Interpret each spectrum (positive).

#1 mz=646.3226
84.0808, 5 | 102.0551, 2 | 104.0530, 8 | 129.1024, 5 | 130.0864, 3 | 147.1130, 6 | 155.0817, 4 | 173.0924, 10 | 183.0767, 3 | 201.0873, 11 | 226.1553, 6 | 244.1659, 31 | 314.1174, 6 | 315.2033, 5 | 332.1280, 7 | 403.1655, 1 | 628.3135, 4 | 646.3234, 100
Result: [M+H]+ of C27H47N7O9S; probably CSCCC(NC(=O)C(C)NC(=O)C(N)CCC(=O)O)C(=O)NC(C)C(=O)N1CCCC1C(=O)NC(CCCCN)C(=O)O or a near isomer. Likely class: Polypeptides. Retention time: 173 s.
Assigned peaks: 84.0808 = C5H10N+; 102.0551 = C4H8NO2+; 104.0530 = C4H10NS+; 129.1024 = C6H13N2O+; 130.0864 = C6H12NO2+; 147.1130 = C6H15N2O2+; 155.0817 = C7H11N2O2+; 173.0924 = C7H13N2O3+; 183.0767 = C8H11N2O3+; 226.1553 = C11H20N3O2+; 244.1659 = C11H22N3O3+; 628.3135 = C27H46N7O8S+ loss of H2O; 646.3234 = precursor
Possible structures for C27H47N7O9S [M+H]+ (probability): CSCCC(NC(=O)C(C)NC(=O)C(N)CCC(=O)O)C(=O)NC(C)C(=O)N1CCCC1C(=O)NC(CCCCN)C(=O)O 74%; not listed 26%

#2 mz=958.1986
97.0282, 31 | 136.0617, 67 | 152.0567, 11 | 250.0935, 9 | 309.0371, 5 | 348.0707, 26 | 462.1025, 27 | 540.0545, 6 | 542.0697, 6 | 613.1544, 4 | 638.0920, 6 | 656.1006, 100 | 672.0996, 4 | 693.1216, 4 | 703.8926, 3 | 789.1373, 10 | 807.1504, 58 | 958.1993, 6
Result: Tentatively Nc1nc2c(ncn2C2OC(COP(=O)(O)OC3C(COP(=O)(O)OC4C(CO)OC(n5cnc6c(N)ncnc65)C4O)OC(n4cnc5c(=O)[nH]c(N)nc54)C3O)C(O)C2O)c(=O)[nH]1 or a related isomer (C30H37N15O18P2, [M+H]+). Likely class: Purine nucleotides. Retention time: 177 s.
Assigned peaks: 97.0282 = C5H5O2+; 136.0617 = C5H6N5+; 152.0567 = C5H6N5O+; 958.1993 = precursor
Possible structures for C30H37N15O18P2 [M+H]+ (probability): Nc1nc2c(ncn2C2OC(COP(=O)(O)OC3C(COP(=O)(O)OC4C(CO)OC(n5cnc6c(N)ncnc65)C4O)OC(n4cnc5c(=O)[nH]c(N)nc54)C3O)C(O)C2O)c(=O)[nH]1 16%; Nc1nc2c(ncn2C2OC(CO)C(OP(=O)(O)OCC3OC(n4cnc5c(=O)[nH]c(N)nc54)C(O)C3OP(=O)(O)OCC3OC(n4cnc5c(N)ncnc54)C(O)C3O)C2O)c(=O)[nH]1 15%; Nc1nc2c(ncn2C2OC(COP(=O)(O)OC3C(COP(=O)(O)OC4C(CO)OC(n5cnc6c(=O)[nH]c(N)nc65)C4O)OC(n4cnc5c(N)ncnc54)C3O)C(O)C2O)c(=O)[nH]1 6%; not listed 63%

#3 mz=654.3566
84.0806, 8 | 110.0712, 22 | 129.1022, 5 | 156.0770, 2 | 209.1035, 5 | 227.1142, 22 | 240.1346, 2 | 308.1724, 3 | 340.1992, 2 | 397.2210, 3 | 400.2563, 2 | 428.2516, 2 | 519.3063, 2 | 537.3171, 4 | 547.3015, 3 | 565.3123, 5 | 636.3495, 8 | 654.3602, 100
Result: Small ions: 156.0770 C6H10N3O2+, 129.1022 C6H13N2O+, 110.0712 C5H8N3+, 84.0806 C5H10N+. Formula: undetermined. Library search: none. Retention time: 179 s.

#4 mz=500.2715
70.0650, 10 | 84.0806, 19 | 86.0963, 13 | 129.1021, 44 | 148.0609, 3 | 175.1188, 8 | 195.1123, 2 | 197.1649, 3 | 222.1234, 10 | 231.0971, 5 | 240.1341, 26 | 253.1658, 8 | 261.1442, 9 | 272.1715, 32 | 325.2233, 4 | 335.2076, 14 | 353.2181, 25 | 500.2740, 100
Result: Formula candidates: C22H38N5O8+ 0.67. The first would be C22H37N5O8 as [M+H]+. If C22H38N5O8+: fragment formulas: 353.2181 C17H29N4O4+, 335.2076 C17H27N4O3+, 325.2233 C16H29N4O3+, 272.1715 C11H22N5O3+, 261.1442 C11H21N2O5+, 253.1658 C12H21N4O2+, 240.1341 C11H18N3O3+, 231.0971 C9H15N2O5+, 222.1234 C11H16N3O2+, 197.1649 C11H21N2O+, 195.1123 C10H15N2O2+, 175.1188 C6H15N4O2+, 129.1021 C6H13N2O+, 86.0963 C5H12N+, 84.0806 C5H10N+, 70.0650 C4H8N+. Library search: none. Retention time: 183 s.

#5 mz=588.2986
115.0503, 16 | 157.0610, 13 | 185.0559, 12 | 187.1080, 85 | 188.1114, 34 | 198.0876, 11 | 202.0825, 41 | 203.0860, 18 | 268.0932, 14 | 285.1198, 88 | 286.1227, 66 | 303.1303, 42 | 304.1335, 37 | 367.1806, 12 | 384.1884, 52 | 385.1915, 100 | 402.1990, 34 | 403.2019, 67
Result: Likely formula C24H41N7O10 ([M+H]+, ion C24H42N7O10+). Retention time: 191 s.
Assigned peaks: 115.0503 = C4H7N2O2+; 157.0610 = C6H9N2O3+; 187.1080 = C8H15N2O3+; 198.0876 = C8H12N3O3+; 285.1198 = C11H17N4O5+; 286.1227 = C20H16NO+; 303.1303 = C11H19N4O6+

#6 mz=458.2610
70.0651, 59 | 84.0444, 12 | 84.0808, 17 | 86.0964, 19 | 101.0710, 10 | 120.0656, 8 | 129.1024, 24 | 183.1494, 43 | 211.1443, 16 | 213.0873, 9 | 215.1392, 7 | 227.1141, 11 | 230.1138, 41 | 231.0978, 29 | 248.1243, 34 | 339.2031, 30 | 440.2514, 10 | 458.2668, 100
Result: Formula candidates: C20H36N5O7+ 0.74. The first would be C20H35N5O7 as [M+H]+. If C20H36N5O7+: main product ions: 339.2031 C16H27N4O4+, 248.1243 C9H18N3O5+, 231.0978 C9H15N2O5+, 230.1138 C9H16N3O4+, 227.1141 C9H15N4O3+, 215.1392 C10H19N2O3+, 213.0873 C9H13N2O4+, 211.1443 C11H19N2O2+, 183.1494 C10H19N2O+, 129.1024 C6H13N2O+, 120.0656 C4H10NO3+, 101.0710 C4H9N2O+, 86.0964 C5H12N+, 84.0808 C5H10N+, 84.0444 C4H6NO+, 70.0651 C4H8N+. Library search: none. Retention time: 195 s.

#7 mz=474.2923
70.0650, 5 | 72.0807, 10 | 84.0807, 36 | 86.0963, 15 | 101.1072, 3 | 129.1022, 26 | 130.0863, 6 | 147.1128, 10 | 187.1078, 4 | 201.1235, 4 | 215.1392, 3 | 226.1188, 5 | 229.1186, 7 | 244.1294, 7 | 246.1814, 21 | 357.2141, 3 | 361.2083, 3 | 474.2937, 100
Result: Likely formula C21H39N5O7 ([M+H]+, ion C21H40N5O7+). Retention time: 211 s.
Assigned peaks: 70.0650 = C4H8N+; 72.0807 = C4H10N+; 84.0807 = C5H10N+; 86.0963 = C5H12N+; 101.1072 = C5H13N2+; 129.1022 = C6H13N2O+; 130.0863 = C6H12NO2+; 147.1128 = C6H15N2O2+; 187.1078 = C8H15N2O3+; 201.1235 = C9H17N2O3+; 215.1392 = C10H19N2O3+; 226.1188 = C10H16N3O3+; 229.1186 = C10H17N2O4+; 244.1294 = C10H18N3O4+; 246.1814 = C11H24N3O3+; 361.2083 = C15H29N4O6+; 474.2937 = precursor
Possible structures for C21H39N5O7 [M+H]+ (probability): CC(C)CC(N)C(=O)NC(CC(=O)O)C(=O)NC(CCCCN)C(=O)NC(C(=O)O)C(C)C (in silico) 5%; CC(C)CC(N)C(=O)NC(CC(=O)O)C(=O)NC(C(=O)NC(CCCCN)C(=O)O)C(C)C (in silico) 5%; not listed 90%

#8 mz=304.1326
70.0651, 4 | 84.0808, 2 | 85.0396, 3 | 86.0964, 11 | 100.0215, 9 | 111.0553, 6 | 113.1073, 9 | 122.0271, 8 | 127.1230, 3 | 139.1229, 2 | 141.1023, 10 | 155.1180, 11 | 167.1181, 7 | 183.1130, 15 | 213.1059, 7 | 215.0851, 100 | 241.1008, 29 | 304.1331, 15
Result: Likely formula C12H21N3O4S ([M+H]+, ion C12H22N3O4S+). Likely class: Carboxylic acids and derivatives. Retention time: 213 s.
Assigned peaks: 70.0651 = C4H8N+; 86.0964 = C5H12N+; 100.0215 = C4H6NS+; 111.0553 = C5H7N2O+; 113.1073 = C6H13N2+; 122.0271 = C3H8NO2S+; 141.1023 = C7H13N2O+; 155.1180 = C8H15N2O+; 167.1181 = C9H15N2O+; 183.1130 = C9H15N2O2+; 213.1059 = C10H17N2OS+ loss of C2H5NO3; 215.0851 = C9H15N2O2S+ loss of C3H7NO2; 241.1008 = C11H17N2O2S+ loss of CH5NO2; 304.1331 = precursor
Possible structures for C12H21N3O4S [M+H]+ (probability): CC(C)CC1NC(=O)C(CSCC(N)C(=O)O)NC1=O (in silico) 11%; not listed 89%

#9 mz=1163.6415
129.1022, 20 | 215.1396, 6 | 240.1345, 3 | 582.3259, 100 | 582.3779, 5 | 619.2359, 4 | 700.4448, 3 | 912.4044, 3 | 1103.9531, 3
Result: Ion formula probably C52H87N14O16+. This ion alone may not settle the call. Some main peaks are unassigned, so the spectrum may be mixed. Retention time: 217 s.

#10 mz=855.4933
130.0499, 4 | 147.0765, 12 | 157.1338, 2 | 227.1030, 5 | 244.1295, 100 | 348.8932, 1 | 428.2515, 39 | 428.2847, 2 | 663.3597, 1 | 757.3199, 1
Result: Likely formula C19H33N5O6 ([2M+H]+, ion C38H67N10O12+). Likely class: Polypeptides. This ion alone may not settle the call. Retention time: 222 s.
Assigned peaks: 147.0765 = C5H11N2O3+; 428.2515 = C20H30N9O2+

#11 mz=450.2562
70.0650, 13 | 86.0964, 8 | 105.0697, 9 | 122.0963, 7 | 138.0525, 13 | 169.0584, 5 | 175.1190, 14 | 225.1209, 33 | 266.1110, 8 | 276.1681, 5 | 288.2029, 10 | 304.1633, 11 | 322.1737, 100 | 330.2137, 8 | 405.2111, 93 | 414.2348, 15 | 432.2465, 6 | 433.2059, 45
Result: Precursor loses 2 H2O to 414.2348. Small ions: 122.0963 C8H12N+, 105.0697 C8H9+, 86.0964 C5H12N+, 70.0650 C4H8N+. Formula: undetermined. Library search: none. Retention time: 223 s.

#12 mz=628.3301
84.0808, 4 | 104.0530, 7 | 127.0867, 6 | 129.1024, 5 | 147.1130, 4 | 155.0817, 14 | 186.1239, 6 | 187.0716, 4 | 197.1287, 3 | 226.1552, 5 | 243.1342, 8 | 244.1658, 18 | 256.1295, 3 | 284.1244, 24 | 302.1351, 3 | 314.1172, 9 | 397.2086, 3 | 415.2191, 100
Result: Likely formula C27H45N7O10 ([M+H]+, ion C27H46N7O10+). This scan alone may not settle the call. Retention time: 237 s.
Assigned peaks: 127.0867 = C6H11N2O+; 129.1024 = C6H13N2O+; 155.0817 = C7H11N2O2+; 186.1239 = C8H16N3O2+; 226.1552 = C11H20N3O2+; 244.1658 = C11H22N3O3+; 314.1172 = C21H16NO2+; 415.2191 = C18H31N4O7+

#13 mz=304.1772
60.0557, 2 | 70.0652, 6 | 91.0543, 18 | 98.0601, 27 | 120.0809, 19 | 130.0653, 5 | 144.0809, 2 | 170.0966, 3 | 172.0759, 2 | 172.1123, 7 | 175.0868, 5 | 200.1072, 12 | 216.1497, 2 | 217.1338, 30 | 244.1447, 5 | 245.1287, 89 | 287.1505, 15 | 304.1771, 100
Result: [M+H]+ of C15H21N5O2; probably N=C(N)NCCCC1NC(=O)C(Cc2ccccc2)NC1=O or a near isomer. Likely class: Carboxylic acids and derivatives. Retention time: 242 s.
Assigned peaks: 70.0652 = C4H8N+; 91.0543 = C7H7+; 98.0601 = C5H8NO+; 120.0809 = C8H10N+; 130.0653 = C9H8N+; 172.1123 = C12H14N+; 175.0868 = C10H11N2O+; 200.1072 = C13H14NO+; 217.1338 = C13H17N2O+ loss of C2H5N3O; 244.1447 = C14H18N3O+ loss of CH4N2O; 245.1287 = C14H17N2O2+ loss of CH5N3; 287.1505 = C15H19N4O2+ loss of NH3; 304.1771 = precursor
Possible structures for C15H21N5O2 [M+H]+ (probability): N=C(N)NCCCC1NC(=O)C(Cc2ccccc2)NC1=O 74%; not listed 26%

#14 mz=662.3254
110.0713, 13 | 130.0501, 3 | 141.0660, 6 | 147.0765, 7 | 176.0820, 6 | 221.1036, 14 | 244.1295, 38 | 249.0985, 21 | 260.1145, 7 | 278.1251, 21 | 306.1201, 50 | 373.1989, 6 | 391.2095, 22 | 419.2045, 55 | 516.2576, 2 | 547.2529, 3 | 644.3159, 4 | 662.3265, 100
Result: Likely formula C29H43N9O9 ([M+H]+, ion C29H44N9O9+). Retention time: 251 s.
Assigned peaks: 110.0713 = C5H8N3+; 130.0501 = C5H8NO3+; 141.0660 = C6H9N2O2+; 147.0765 = C5H11N2O3+; 176.0820 = C9H10N3O+; 221.1036 = C10H13N4O2+; 249.0985 = C11H13N4O3+; 260.1145 = C12H14N5O2+; 278.1251 = C12H16N5O3+; 644.3159 = C29H42N9O8+ loss of H2O; 662.3265 = precursor
Possible structures for C29H43N9O9 [M+H]+ (probability): CCC(C)C(NC(=O)CNC(=O)C(Cc1cnc[nH]1)NC(=O)C1CCC(=O)N1)C(=O)N1CCCC1C(=O)NC(CCC(N)=O)C(=O)O (in silico) 8%; CC(C)CC(NC(=O)CNC(=O)C(Cc1cnc[nH]1)NC(=O)C1CCC(=O)N1)C(=O)N1CCCC1C(=O)NC(CCC(N)=O)C(=O)O (in silico) 5%; not listed 87%

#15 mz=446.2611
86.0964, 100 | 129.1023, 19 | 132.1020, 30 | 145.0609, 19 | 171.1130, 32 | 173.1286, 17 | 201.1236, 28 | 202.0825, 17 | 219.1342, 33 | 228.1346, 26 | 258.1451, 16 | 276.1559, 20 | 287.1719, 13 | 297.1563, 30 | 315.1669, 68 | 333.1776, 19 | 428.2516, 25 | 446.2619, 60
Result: Ion formula probably C19H36N5O7+. Retention time: 255 s.
Assigned peaks: 86.0964 = C5H12N+; 129.1023 = C6H13N2O+; 132.1020 = C6H14NO2+; 145.0609 = C5H9N2O3+; 171.1130 = C8H15N2O2+; 173.1286 = C8H17N2O2+; 201.1236 = C9H17N2O3+; 202.0825 = C7H12N3O4+; 219.1342 = C9H19N2O4+; 228.1346 = C10H18N3O3+; 258.1451 = C11H20N3O4+; 276.1559 = C11H22N3O5+; 287.1719 = C12H23N4O4+; 297.1563 = C13H21N4O4+; 446.2619 = precursor

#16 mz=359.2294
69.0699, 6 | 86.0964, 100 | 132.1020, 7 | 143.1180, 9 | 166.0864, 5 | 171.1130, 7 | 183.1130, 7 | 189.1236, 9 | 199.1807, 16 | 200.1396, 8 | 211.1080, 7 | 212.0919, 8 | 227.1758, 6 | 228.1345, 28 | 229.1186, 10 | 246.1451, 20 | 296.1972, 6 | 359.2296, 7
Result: Tentatively Leu-Asn-Ile, CCC(C)C(NC(=O)C(CC(N)=O)NC(=O)C(N)CC(C)C)C(=O)O or a related isomer (C16H30N4O5, [M+H]+). Retention time: 278 s.
Assigned peaks: 69.0699 = C5H9+; 86.0964 = C5H12N+; 132.1020 = C6H14NO2+; 143.1180 = C7H15N2O+; 166.0864 = C9H12NO2+; 171.1130 = C8H15N2O2+; 183.1130 = C9H15N2O2+; 189.1236 = C8H17N2O3+; 199.1807 = C11H23N2O+; 200.1396 = C9H18N3O2+; 211.1080 = C10H15N2O3+; 212.0919 = C10H14NO4+; 227.1758 = C12H23N2O2+; 228.1345 = C10H18N3O3+; 229.1186 = C10H17N2O4+; 246.1451 = C10H20N3O4+; 296.1972 = C15H26N3O3+ loss of CH5NO2; 359.2296 = precursor
Possible structures for C16H30N4O5 [M+H]+ (probability): Leu-Asn-Ile, CCC(C)C(NC(=O)C(CC(N)=O)NC(=O)C(N)CC(C)C)C(=O)O 17%; Ile-Asn-Ile, CCC(C)C(N)C(=O)NC(CC(N)=O)C(=O)NC(C(=O)O)C(C)CC 12%; Ile-Asn-Leu, CCC(C)C(N)C(=O)NC(CC(N)=O)C(=O)NC(CC(C)C)C(=O)O 7%; Leu-Asn-Leu, CC(C)CC(N)C(=O)NC(CC(N)=O)C(=O)NC(CC(C)C)C(=O)O 6%; not listed 58%

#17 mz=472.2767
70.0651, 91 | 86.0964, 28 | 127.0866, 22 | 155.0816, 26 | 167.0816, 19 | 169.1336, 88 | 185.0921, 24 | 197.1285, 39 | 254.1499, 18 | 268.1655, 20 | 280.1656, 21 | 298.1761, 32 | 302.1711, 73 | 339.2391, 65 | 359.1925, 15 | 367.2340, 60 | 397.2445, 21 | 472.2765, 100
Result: Likely formula C21H37N5O7 ([M+H]+, ion C21H38N5O7+). Likely class: Polypeptides. Retention time: 293 s.
Assigned peaks: 70.0651 = C4H8N+; 86.0964 = C5H12N+; 127.0866 = C6H11N2O+; 155.0816 = C7H11N2O2+; 167.0816 = C8H11N2O2+; 169.1336 = C9H17N2O+; 185.0921 = C8H13N2O3+; 197.1285 = C10H17N2O2+; 254.1499 = C12H20N3O3+; 268.1655 = C13H22N3O3+; 280.1656 = C14H22N3O3+; 298.1761 = C14H24N3O4+; 302.1711 = C13H24N3O5+; 339.2391 = C17H31N4O3+; 359.1925 = C15H27N4O6+; 367.2340 = C18H31N4O4+; 397.2445 = C19H33N4O5+ loss of C2H5NO2; 472.2765 = precursor
Possible structures for C21H37N5O7 [M+H]+ (probability): CC(C)CC(N)C(=O)NCC(=O)N1CCCC1C(=O)NC(C(=O)NC(CO)C(=O)O)C(C)C (in silico) 5%; CCC(C)C(N)C(=O)NCC(=O)N1CCCC1C(=O)NC(C(=O)NC(CO)C(=O)O)C(C)C (in silico) 5%; not listed 90%

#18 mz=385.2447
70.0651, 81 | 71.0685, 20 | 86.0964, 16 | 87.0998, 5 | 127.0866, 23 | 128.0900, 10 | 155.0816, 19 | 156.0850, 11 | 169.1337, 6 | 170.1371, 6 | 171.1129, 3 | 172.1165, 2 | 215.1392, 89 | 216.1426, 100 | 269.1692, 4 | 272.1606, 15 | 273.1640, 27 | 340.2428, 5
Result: Likely formula C18H32N4O5 ([M+H]+, ion C18H33N4O5+). Likely class: Polypeptides. Retention time: 294 s.
Assigned peaks: 70.0651 = C4H8N+; 86.0964 = C5H12N+; 127.0866 = C6H11N2O+; 155.0816 = C7H11N2O2+; 169.1337 = C9H17N2O+; 215.1392 = C10H19N2O3+; 272.1606 = C12H22N3O4+
Possible structures for C18H32N4O5 [M+H]+ (probability): CC(C)CC(N)C(=O)NCC(=O)N1CCCC1C(=O)NC(C(=O)O)C(C)C (in silico) 6%; CCC(C)C(N)C(=O)NCC(=O)N1CCCC1C(=O)NC(C(=O)O)C(C)C (in silico) 4%; not listed 90%

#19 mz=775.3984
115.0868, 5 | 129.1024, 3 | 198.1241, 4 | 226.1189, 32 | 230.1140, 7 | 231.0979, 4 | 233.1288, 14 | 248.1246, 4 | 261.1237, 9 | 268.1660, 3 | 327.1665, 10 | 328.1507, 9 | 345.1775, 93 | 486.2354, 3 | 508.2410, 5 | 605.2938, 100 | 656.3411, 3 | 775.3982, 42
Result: Likely formula C36H54N8O11 ([M+H]+, ion C36H55N8O11+). Likely class: Carboxylic acids and derivatives. Retention time: 298 s.
Assigned peaks: 115.0868 = C5H11N2O+; 198.1241 = C9H16N3O2+; 226.1189 = C10H16N3O3+; 233.1288 = C13H17N2O2+; 261.1237 = C14H17N2O3+; 775.3982 = precursor

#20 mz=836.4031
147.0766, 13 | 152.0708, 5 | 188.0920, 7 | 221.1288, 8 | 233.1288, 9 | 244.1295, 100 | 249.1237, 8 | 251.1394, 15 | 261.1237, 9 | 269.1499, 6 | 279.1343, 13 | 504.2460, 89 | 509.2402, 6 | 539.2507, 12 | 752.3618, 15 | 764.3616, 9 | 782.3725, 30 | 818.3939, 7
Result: Precursor loses 3 H2O to 782.3725. Small ions: 147.0766 C5H11N2O3+. Formula: undetermined. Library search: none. Retention time: 308 s.

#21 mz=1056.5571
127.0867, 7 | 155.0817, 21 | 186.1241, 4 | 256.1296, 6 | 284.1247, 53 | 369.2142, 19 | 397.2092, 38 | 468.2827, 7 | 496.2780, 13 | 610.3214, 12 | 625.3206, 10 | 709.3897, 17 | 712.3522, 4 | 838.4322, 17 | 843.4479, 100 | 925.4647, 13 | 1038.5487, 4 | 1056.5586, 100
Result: Likely formula C46H77N11O17 ([M+H]+, ion C46H78N11O17+). Retention time: 312 s.
Assigned peaks: 127.0867 = C6H11N2O+; 155.0817 = C7H11N2O2+; 186.1241 = C8H16N3O2+; 369.2142 = C18H25N8O+; 397.2092 = C19H25N8O2+; 468.2827 = C23H34N9O2+; 496.2780 = C24H34N9O3+; 625.3206 = C29H41N10O6+; 1056.5586 = precursor

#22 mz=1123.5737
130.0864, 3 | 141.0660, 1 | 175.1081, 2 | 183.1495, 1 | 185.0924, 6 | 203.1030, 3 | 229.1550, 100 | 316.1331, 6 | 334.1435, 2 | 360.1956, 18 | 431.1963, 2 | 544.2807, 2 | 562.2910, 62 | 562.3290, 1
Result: Ion formula probably C48H87N10O16S2+. Retention time: 313 s.
Assigned peaks: 229.1550 = C11H21N2O3+

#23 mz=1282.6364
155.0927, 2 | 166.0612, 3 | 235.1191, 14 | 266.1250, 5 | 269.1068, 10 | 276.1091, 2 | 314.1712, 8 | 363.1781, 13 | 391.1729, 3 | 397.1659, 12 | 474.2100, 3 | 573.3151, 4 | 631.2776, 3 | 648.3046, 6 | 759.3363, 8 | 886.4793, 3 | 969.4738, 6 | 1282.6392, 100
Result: Small ions: 155.0927 C6H11N4O+. Formula: undetermined. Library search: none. Retention time: 320 s.

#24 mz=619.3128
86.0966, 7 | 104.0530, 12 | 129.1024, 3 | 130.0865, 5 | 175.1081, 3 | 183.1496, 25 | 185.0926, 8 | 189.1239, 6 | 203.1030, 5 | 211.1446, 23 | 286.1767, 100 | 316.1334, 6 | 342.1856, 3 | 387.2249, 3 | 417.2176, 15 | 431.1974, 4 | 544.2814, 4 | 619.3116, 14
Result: Likely formula C26H46N6O9S ([M+H]+, ion C26H47N6O9S+). Likely class: Polypeptides. Retention time: 326 s.
Assigned peaks: 86.0966 = C5H12N+; 104.0530 = C4H10NS+; 130.0865 = C6H12NO2+; 183.1496 = C10H19N2O+; 185.0926 = C8H13N2O3+; 189.1239 = C8H17N2O3+; 211.1446 = C11H19N2O2+; 286.1767 = C13H24N3O4+; 417.2176 = C20H35NO6S+•; 619.3116 = precursor

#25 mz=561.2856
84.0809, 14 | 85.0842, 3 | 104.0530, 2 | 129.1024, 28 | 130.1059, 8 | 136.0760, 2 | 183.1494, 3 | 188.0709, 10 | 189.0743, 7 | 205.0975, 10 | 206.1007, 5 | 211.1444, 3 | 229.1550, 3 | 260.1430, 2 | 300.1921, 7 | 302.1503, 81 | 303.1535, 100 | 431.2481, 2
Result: Ion formula probably C27H41N6O5S+. This scan alone may not settle the call. Retention time: 346 s.
Assigned peaks: 84.0809 = C5H10N+; 129.1024 = C6H13N2O+; 188.0709 = C11H10NO2+; 205.0975 = C11H13N2O2+; 300.1921 = C14H26N3O4+; 302.1503 = C16H20N3O3+; 303.1535 = C11H21N5O5+•

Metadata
Organism: Bifidobacterium longum
Instrument: Orbitrap Fusion Lumos
Preparation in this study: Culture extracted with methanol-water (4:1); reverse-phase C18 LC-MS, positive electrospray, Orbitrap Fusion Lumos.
Extract: methanol-water (4:1)
Material: culture
Method: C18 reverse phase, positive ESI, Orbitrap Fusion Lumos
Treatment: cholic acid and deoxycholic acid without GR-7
Time: 8 hours
Title: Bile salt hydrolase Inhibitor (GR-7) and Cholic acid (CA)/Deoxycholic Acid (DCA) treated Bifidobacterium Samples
Keywords: Bifidobacterium, Bile Acids, GR-7
MassIVE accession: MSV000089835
